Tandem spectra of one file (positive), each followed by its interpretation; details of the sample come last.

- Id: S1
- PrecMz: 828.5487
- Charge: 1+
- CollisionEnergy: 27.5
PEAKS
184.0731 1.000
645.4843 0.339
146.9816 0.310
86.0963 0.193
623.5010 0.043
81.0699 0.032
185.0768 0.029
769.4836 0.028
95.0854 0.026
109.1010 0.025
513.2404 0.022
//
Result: Tentative composition C46H80NNaO8P+. Class: Glycerophospholipids. (p = 0.63). Elutes at 1652 s.
Fragment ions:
- 86.0963 C5H12N+
- 146.9816 C2H5NaO4P+

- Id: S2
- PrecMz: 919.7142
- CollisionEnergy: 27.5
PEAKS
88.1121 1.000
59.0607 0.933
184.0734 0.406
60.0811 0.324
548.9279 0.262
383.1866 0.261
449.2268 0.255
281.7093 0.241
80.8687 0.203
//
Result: Small ions: 88.1121 C5H14N+, 60.0811 C3H10N+, 59.0607 C2H7N2+. Elutes at 1650 s.

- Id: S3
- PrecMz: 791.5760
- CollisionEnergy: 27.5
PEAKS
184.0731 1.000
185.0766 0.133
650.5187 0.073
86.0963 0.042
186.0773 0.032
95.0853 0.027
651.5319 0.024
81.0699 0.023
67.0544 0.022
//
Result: Likely the lipid PC O-38:7 (C46H80NO7P, [M+H]+). What was isolated is the M+1 isotope of that ion. (p = 0.87). Elutes at 1654 s.

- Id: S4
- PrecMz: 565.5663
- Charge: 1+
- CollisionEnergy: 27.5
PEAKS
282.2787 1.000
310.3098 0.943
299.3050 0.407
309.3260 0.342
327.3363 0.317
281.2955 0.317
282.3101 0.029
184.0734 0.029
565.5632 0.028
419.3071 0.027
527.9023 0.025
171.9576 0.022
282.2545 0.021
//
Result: [M+H]+ of C36H72N2O2; probably N-[2-(hexadecanoylamino)ethyl]octadecanamide, CCCCCCCCCCCCCCCCCC(=O)NCCNC(=O)CCCCCCCCCCCCCCC or a near isomer. Class: Fatty Acyls. (p = 0.73). Elutes at 1655 s.
Structure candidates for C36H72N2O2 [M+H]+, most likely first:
- N-[2-(hexadecanoylamino)ethyl]octadecanamide, CCCCCCCCCCCCCCCCCC(=O)NCCNC(=O)CCCCCCCCCCCCCCC: 0.73
- none of these: 0.27
Fragment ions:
- 281.2955 C18H37N2+
- 282.2787 C18H36NO+
- 299.3050 C18H39N2O+
- 309.3260 C20H41N2+
- 310.3098 C20H40NO+
- 327.3363 C20H43N2O+
- 565.5632 precursor

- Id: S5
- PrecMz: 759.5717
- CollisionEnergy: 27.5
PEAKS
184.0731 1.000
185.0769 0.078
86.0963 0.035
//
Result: Likely the lipid PC 34:2 (C42H80NO8P, [M+H]+). What was isolated is the M+1 isotope of that ion. (p = 0.81). Elutes at 1658 s.

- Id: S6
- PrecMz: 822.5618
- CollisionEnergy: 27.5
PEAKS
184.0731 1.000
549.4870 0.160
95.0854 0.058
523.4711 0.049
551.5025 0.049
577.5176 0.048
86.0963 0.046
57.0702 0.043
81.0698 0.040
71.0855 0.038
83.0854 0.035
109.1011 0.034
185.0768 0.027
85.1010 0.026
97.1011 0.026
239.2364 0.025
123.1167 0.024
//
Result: Likely the lipid PC 38:6;O (C46H80NO9P, [M+H]+). (p = 0.84) The spectrum may be mixed. Elutes at 1652 s.
Fragment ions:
- 57.0702 C4H9+
- 81.0698 C6H9+
- 86.0963 C5H12N+
- 95.0854 C7H11+
- 523.4711 C33H63O4+
- 549.4870 C35H65O4+
- 551.5025 C35H67O4+
- 577.5176 C37H69O4+

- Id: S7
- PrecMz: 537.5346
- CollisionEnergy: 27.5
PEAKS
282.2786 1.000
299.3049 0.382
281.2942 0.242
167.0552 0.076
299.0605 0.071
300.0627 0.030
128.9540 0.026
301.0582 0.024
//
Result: [M+H]+ of C34H68N2O2; probably N-[2-(hexadecanoylamino)ethyl]hexadecanamide, CCCCCCCCCCCCCCCC(=O)NCCNC(=O)CCCCCCCCCCCCCCC or a near isomer. Class: Fatty Acyls. (p = 0.73). Elutes at 1656 s.
Structure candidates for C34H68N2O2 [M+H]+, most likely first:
- N-[2-(hexadecanoylamino)ethyl]hexadecanamide, CCCCCCCCCCCCCCCC(=O)NCCNC(=O)CCCCCCCCCCCCCCC: 0.73
- 2-hexyl-N-[2-(2-hexyldecanoylamino)ethyl]decanamide, CCCCCCCCC(CCCCCC)C(=O)NCCNC(=O)C(CCCCCC)CCCCCCCC: 0.04
- none of these: 0.23
Fragment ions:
- 281.2942 C18H37N2+
- 282.2786 C18H36NO+
- 299.3049 C18H39N2O+

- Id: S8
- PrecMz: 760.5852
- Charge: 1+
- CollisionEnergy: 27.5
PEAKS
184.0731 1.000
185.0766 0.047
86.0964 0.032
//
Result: Likely the lipid PC 34:1 (C42H82NO8P, [M+H]+). (p = 0.89). Elutes at 1657 s.

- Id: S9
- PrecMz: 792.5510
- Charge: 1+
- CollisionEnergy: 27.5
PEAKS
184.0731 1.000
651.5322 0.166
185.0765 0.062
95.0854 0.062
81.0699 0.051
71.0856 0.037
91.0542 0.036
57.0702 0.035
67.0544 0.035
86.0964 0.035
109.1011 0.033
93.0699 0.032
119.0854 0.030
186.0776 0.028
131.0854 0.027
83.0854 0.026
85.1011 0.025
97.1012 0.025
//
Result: Tentative composition C45H79NO8P+. Class: Glycerophospholipids. (p = 0.85). Elutes at 1652 s.
Fragment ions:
- 81.0699 C6H9+
- 95.0854 C7H11+

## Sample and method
Acquired on: Thermo Q Exactive Orbitrap
Method: positive mode
Run type: pooled QC
Sample: material: Heart; sample source: Heart; chromatography: Reversed phase; Imtakt Cadenza CD-C18 (150 x 2.1mm, 3um); treatment: Control Diet
Title: Effect of high fat diet on heart lipidome in CHCHD10 mutant mice
Repository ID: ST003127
